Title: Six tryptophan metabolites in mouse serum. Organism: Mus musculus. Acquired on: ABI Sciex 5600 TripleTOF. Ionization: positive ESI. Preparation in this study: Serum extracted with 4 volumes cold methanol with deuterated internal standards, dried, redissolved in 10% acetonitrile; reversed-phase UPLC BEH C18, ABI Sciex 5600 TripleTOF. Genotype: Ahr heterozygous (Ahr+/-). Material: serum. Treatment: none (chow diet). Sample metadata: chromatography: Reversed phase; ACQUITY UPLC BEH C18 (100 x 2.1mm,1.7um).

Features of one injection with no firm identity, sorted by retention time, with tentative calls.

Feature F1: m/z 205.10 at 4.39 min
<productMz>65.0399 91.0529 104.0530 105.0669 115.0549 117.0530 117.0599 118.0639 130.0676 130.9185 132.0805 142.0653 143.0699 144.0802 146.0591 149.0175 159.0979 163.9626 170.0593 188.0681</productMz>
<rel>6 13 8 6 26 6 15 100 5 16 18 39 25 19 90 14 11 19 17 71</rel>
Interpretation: Likely inorganic or metal-containing ion. A better scan would help confirm this.

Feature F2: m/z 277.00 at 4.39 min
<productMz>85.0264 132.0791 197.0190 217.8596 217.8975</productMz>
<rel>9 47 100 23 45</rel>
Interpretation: Likely inorganic or metal-containing ion. A better scan would help confirm this.

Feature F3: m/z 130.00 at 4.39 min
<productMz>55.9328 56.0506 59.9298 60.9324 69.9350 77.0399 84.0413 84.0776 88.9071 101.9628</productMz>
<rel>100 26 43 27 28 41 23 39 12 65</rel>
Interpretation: Likely inorganic or metal-containing ion. A better scan would help confirm this.

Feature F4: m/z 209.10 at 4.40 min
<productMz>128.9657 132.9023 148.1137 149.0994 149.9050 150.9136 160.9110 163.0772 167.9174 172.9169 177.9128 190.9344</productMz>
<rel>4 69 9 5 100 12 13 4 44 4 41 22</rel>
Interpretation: Likely inorganic or metal-containing ion.

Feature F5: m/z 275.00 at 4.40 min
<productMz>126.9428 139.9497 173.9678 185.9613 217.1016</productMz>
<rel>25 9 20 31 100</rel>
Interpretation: Likely inorganic or metal-containing ion. A better scan would help confirm this.

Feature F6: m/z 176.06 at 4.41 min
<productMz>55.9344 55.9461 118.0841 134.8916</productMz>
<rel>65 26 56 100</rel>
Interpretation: Likely inorganic or metal-containing ion. A better scan would help confirm this.

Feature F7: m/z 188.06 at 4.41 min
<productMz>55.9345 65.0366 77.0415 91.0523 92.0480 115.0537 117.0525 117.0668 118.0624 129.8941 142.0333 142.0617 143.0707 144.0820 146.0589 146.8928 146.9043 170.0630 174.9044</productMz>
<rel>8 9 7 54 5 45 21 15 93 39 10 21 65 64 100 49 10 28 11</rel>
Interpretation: Likely inorganic or metal-containing ion. A better scan would help confirm this.

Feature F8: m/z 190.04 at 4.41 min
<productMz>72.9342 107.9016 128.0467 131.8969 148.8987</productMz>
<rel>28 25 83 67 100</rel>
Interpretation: Likely inorganic or metal-containing ion. A better scan would help confirm this. The spectrum may be mixed.

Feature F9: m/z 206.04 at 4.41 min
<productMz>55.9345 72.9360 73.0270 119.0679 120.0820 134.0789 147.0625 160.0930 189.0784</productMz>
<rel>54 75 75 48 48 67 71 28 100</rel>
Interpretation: Likely inorganic or metal-containing ion. A better scan would help confirm this.

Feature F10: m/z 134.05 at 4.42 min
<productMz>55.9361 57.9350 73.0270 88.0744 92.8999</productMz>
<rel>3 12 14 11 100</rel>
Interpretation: Likely inorganic or metal-containing ion. A better scan would help confirm this.

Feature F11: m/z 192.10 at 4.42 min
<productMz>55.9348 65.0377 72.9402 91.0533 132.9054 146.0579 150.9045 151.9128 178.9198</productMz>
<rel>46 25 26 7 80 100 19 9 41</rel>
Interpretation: Likely inorganic or metal-containing ion. A better scan would help confirm this.

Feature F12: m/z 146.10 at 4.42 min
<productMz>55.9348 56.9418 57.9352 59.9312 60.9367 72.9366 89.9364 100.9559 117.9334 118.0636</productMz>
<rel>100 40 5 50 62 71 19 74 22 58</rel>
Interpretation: Likely inorganic or metal-containing ion.

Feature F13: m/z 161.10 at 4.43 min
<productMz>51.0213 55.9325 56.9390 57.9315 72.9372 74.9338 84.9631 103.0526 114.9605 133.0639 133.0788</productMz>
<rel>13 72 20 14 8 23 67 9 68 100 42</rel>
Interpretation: Likely inorganic or metal-containing ion. A better scan would help confirm this.

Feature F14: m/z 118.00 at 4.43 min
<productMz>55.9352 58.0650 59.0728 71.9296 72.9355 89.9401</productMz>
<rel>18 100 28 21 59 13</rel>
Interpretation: Likely inorganic or metal-containing ion.

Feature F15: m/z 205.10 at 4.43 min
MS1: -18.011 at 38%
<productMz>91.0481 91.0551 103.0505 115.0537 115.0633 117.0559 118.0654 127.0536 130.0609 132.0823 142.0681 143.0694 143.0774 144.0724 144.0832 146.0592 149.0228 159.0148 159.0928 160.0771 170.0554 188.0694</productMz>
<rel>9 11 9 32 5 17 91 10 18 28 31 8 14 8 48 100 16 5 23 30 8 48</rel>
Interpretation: Likely inorganic or metal-containing ion. A better scan would help confirm this.

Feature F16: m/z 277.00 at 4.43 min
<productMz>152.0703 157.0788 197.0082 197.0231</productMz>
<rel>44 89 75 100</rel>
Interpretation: Likely inorganic or metal-containing ion. A better scan would help confirm this.

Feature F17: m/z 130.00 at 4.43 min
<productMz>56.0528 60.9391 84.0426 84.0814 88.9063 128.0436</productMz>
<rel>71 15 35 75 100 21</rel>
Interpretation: Likely inorganic or metal-containing ion. A better scan would help confirm this.

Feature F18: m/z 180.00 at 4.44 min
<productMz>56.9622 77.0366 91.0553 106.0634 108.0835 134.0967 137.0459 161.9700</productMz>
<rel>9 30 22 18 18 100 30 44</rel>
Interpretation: Likely inorganic or metal-containing ion. A better scan would help confirm this.

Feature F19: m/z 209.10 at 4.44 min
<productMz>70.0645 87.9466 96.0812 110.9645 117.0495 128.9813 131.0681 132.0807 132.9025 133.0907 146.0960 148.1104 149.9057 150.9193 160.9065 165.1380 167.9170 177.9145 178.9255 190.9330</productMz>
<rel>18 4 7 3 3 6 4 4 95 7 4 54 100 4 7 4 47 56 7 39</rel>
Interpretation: Likely inorganic or metal-containing ion. A better scan would help confirm this.
